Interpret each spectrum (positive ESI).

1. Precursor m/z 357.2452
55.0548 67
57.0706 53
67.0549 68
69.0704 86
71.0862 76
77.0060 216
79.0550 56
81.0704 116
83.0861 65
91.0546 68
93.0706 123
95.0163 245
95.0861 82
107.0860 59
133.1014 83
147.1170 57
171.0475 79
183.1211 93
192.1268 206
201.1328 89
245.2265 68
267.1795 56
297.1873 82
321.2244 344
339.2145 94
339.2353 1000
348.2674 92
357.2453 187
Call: Mass differences fit H2O to 339.2353, 2 H2O to 321.2244. Candidate ion formulas, none certain: C20H37O3S+, score 0.61. Under C20H37O3S+: fragments: 339.2353 C20H35O2S+, 321.2244 C20H33OS+, 267.1795 C16H27OS+, 245.2265 C18H29+, 183.1211 C11H19S+, 171.0475 C8H11O2S+, 147.1170 C11H15+, 133.1014 C10H13+, 107.0860 C8H11+, 95.0861 C7H11+, 95.0163 C2H7O2S+, 93.0706 C7H9+, 91.0546 C7H7+, 83.0861 C6H11+, 81.0704 C6H9+, 79.0550 C6H7+, 77.0060 C2H5OS+, 71.0862 C5H11+, 69.0704 C5H9+, 67.0549 C5H7+, 57.0706 C4H9+, 55.0548 C4H7+. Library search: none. RT = 787 s

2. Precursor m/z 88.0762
56.0502 62 [C3H6N+ loss of CH4O]
60.0451 1000 [C2H6NO+ loss of C2H4]
70.0657 51 [C4H8N+ loss of H2O]
71.0134 131
88.0762 189 [C4H10NO+ precursor]
Call: Ion C4H10NO+, likely [M+H]+ of C4H9NO; structure open. Confidence 0.78. RT = 788 s.
Ranked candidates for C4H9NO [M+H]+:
0.27 N-ethylacetamide, CCNC(C)=O
0.08 Butyramide, CCCC(N)=O
0.65 something else

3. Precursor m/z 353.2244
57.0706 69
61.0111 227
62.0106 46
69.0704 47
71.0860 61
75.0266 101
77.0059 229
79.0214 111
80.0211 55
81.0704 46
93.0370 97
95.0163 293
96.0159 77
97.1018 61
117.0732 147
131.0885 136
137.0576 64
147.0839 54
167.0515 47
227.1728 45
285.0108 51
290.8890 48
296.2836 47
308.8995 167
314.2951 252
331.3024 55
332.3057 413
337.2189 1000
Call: Fragments with one fitting formula: 97.1018 C7H13+, 71.0860 C5H11+, 57.0706 C4H9+. No formula scored well. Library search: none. RT = 796 s

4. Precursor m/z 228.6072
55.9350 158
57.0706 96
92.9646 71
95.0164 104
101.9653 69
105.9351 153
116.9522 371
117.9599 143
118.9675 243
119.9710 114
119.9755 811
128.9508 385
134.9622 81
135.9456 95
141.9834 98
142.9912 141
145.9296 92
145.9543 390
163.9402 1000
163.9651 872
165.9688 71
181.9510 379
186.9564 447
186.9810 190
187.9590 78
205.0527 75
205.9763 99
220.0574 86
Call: Likely inorganic or metal-containing ion. Confidence 0.80. RT = 799 s

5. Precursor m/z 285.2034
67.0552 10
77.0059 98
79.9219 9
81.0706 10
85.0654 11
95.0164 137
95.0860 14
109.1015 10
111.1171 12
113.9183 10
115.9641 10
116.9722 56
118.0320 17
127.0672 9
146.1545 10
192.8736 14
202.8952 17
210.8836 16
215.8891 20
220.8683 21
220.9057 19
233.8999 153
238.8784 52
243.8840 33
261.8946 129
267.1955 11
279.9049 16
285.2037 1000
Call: Fragments with one fitting formula: 146.1545 C8H20NO+, 85.0654 C5H9O+, 81.0706 C6H9+, 67.0552 C5H7+. No formula scored well. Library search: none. RT = 800 s

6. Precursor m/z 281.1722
52.8967 28
57.0704 59 [C4H9+]
69.0706 34 [C5H9+]
71.0496 35 [C4H7O+]
71.0861 43 [C5H11+]
72.0448 38
81.0703 77 [C6H9+]
83.0863 43 [C6H11+]
85.0653 58 [C5H9O+]
95.0860 115 [C7H11+]
97.1015 30 [C7H13+]
99.0443 74 [C5H7O2+]
107.0857 36 [C8H11+]
109.1014 91 [C8H13+]
121.1013 41 [C9H13+]
123.1170 48 [C9H15+]
149.1324 32 [C11H17+]
173.0741 77
193.9116 38
199.1440 32
208.1492 80
216.9501 40
217.1546 93
229.9055 43
245.2261 42
263.2373 38
264.1079 46
281.1722 1000 [C14H26NaO4+ precursor]
Call: Ion formula probably C14H26NaO4+. Confidence 0.68. RT = 810 s.
Ranked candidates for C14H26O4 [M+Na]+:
0.26 Tetradecanedioic acid, O=C(O)CCCCCCCCCCCCC(=O)O
0.74 something else

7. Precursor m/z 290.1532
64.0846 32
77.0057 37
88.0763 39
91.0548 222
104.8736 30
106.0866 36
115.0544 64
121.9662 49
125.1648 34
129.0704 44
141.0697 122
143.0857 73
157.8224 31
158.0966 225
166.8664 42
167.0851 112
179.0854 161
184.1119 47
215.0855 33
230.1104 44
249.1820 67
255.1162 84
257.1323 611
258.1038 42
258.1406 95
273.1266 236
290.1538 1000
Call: Mass differences fit H2O + NH3 to 255.1162. Candidate ion formulas, none certain: C12H24N3O3S+, score 0.52. The first would be C12H23N3O3S as [M+H]+. Under C12H24N3O3S+: fragment formulas: 273.1266 C12H21N2O3S+, 255.1162 C12H19N2O2S+, 215.0855 C9H15N2O2S+, 179.0854 C6H15N2O2S+, 167.0851 C5H15N2O2S+, 158.0966 C11H12N+, 143.0857 C11H11+, 141.0697 C11H9+, 129.0704 C10H9+, 115.0544 C9H7+, 106.0866 C4H12NO2+, 91.0548 C7H7+, 88.0763 C4H10NO+, 77.0057 C2H5OS+. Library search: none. RT = 818 s

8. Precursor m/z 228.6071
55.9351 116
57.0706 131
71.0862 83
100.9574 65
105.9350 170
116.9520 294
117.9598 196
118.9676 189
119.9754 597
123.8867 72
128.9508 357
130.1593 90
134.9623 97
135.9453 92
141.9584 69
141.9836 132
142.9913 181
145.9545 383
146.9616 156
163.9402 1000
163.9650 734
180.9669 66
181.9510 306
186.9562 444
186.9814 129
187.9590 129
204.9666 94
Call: Likely inorganic or metal-containing ion. Confidence 0.80. RT = 819 s

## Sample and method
Acquired on: Q Exactive
This injection: run type: blank; method: C18 reversed phase UPLC, positive mode, Q Exactive
Project: Massive Cotton pos gutcontent faeces
